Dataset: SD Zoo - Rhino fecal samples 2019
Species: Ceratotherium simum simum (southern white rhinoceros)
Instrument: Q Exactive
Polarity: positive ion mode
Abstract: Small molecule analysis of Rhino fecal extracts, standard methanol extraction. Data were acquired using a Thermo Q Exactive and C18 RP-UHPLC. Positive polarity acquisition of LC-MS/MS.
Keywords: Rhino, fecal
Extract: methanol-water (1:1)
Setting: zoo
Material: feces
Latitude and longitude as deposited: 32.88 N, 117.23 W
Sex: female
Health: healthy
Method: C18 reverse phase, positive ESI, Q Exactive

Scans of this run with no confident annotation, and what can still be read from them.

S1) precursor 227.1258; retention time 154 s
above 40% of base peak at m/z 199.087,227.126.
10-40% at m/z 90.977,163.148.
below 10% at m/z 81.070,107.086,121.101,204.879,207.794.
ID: No confident match or formula.

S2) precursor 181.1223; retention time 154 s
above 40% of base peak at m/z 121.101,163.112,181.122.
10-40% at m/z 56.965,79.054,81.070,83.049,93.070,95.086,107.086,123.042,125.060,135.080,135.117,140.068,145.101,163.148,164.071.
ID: Likely formula C11H16O2 ([M+H]+, ion C11H17O2+). Confidence 0.87.
Peak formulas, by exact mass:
- 181.122 C11H17O2+ precursor
- 163.112 C11H15O+ (H2O lost)
- 145.101 C11H13+ (2 H2O lost)
- 135.117 C10H15+ (CH2O2 lost)
- 135.080 C9H11O+ (C2H6O lost)
- 125.060 C7H9O2+ (C4H8 lost)
- 121.101 C9H13+ (C2H4O2 lost)
- 107.086 C8H11+ (C3H6O2 lost)
- 95.086 C7H11+ (C4H6O2 lost)
- 93.070 C7H9+ (C4H8O2 lost)
- 83.049 C5H7O+ (C6H10O lost)
- 81.070 C6H9+
- 79.054 C6H7+
Candidates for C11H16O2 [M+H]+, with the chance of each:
- Dihydroactinidiolide, CC1(C)CCCC2(C)OC(=O)C=C12 30%
- 4-(4-methylpent-3-enyl)-2,3-dihydropyran-6-one, CC(C)=CCCC1=CC(=O)OCC1 5%
- something else 65%

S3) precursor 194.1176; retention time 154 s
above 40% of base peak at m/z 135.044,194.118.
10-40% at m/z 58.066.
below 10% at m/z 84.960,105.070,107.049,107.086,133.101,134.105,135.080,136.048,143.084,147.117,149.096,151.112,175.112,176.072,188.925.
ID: Tentatively (4-carboxyphenyl)methyl-trimethylazanium, C[N+](C)(C)Cc1ccc(C(=O)O)cc1 (C11H16NO2, [M]+). Confidence 0.54.
Peak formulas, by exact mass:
- 194.118 C11H16NO2+ precursor
- 135.080 C9H11O+ (C2H5NO lost)
- 135.044 C8H7O2+ (C3H9N lost)
- 133.101 C10H13+ (CH3NO2 lost)
- 107.049 C7H7O+ (C4H9NO lost)
- 105.070 C8H9+ (C3H7NO2 lost)
- 58.066 C3H8N+
Candidates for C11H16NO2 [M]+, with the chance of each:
- (4-carboxyphenyl)methyl-trimethylazanium, C[N+](C)(C)Cc1ccc(C(=O)O)cc1 54%
- (3-carboxyphenyl)methyl-trimethylazanium, C[N+](C)(C)Cc1cccc(C(=O)O)c1 6%
- something else 40%

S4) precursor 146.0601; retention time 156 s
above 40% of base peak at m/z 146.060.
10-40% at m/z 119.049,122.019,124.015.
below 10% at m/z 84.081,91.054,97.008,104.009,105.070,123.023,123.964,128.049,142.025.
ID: Ion formula C9H8NO+; adduct and structure open.

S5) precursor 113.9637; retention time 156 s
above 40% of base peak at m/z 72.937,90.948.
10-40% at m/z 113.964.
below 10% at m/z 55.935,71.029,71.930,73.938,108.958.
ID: Likely iron adduct ion: FeC2H4NO+. Confidence 0.97.

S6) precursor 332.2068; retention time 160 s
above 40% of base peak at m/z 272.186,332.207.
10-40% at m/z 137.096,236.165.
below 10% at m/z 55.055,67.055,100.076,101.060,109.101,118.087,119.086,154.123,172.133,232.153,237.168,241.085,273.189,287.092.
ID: Likely formula C16H29NO6 ([M+H]+, ion C16H30NO6+). Confidence 0.78.
Peak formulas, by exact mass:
- 332.207 C16H30NO6+ precursor
- 272.186 C14H26NO4+ (C2H4O2 lost)
- 236.165 C14H22NO2+ (C2H8O4 lost)
- 172.133 C9H18NO2+
- 137.096 C9H13O+
- 101.060 C5H9O2+
- 100.076 C5H10NO+

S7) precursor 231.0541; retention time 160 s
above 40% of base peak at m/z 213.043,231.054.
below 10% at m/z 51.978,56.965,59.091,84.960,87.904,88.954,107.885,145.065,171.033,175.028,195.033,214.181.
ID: Reads as metal adduct ion. Confidence 0.95.

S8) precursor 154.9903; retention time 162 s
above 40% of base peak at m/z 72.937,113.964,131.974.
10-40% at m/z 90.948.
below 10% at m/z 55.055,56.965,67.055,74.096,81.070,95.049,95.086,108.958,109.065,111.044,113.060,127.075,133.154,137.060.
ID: Reads as inorganic or metal-containing ion. Confidence 0.80.

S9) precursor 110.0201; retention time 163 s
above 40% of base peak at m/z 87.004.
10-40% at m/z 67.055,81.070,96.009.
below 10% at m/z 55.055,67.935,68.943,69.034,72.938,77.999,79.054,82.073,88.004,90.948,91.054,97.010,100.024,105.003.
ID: Likely magnesium adduct ion: MgC2H4N3O+. This scan alone may not settle the call. Confidence 0.90.

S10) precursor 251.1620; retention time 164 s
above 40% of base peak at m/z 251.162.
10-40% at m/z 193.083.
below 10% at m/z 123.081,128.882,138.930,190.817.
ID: Best ion formula, uncertain: C13H24NaO3+. Confidence 0.85.
Peak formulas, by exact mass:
- 251.162 C13H24NaO3+ precursor
- 193.083 C9H14NaO3+ (C4H10 lost)
- 123.081 C8H11O+

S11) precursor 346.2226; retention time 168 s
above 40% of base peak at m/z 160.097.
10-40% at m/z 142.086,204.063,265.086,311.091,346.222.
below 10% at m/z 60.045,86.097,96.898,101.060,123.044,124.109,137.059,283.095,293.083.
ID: Best ion formula, uncertain: C17H32NO6+. This ion alone may not settle the call. Confidence 0.80.
Peak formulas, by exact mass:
- 346.222 C17H32NO6+ precursor
- 160.097 C7H14NO3+
- 142.086 C7H12NO2+
- 137.059 C8H9O2+
- 123.044 C7H7O2+
- 101.060 C5H9O2+
- 86.097 C5H12N+
- 60.045 C2H6NO+

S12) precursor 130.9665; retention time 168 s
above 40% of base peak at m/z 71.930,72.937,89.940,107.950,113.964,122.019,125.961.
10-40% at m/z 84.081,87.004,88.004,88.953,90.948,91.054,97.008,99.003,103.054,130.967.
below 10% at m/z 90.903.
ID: Likely iron adduct ion: FeC2H5NO2+. Confidence 0.97.

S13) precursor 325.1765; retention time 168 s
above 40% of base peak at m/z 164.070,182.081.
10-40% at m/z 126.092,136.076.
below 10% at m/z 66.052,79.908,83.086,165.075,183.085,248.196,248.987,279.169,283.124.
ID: Best ion formula, uncertain: C16H25N2O5+. This scan alone may not settle the call. Confidence 0.88.
Peak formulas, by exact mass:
- 182.081 C9H12NO3+
- 164.070 C9H10NO2+
- 136.076 C8H10NO+
- 126.092 C7H12NO+
- 83.086 C6H11+

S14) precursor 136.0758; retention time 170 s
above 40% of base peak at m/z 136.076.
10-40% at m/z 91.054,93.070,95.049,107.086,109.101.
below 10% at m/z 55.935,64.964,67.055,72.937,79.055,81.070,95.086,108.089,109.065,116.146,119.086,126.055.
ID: Ion formula C8H10NO+; adduct and structure open. Confidence 1.00.
Peak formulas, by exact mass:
- 136.076 C8H10NO+ precursor
- 109.065 C7H9O+ (HCN lost)
- 95.049 C6H7O+ (C2H3N lost)
- 93.070 C7H9+ (HNCO lost)
- 91.054 C7H7+ (CH3NO lost)
- 81.070 C6H9+ (C2HNO lost)
- 79.055 C6H7+ (C2H3NO lost)
- 67.055 C5H7+ (C3H3NO lost)

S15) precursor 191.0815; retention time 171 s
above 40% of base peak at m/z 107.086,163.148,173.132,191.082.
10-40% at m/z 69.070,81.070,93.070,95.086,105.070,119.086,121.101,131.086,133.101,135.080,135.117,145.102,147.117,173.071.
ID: Ion formula C10H11N2O2+; adduct and structure open.
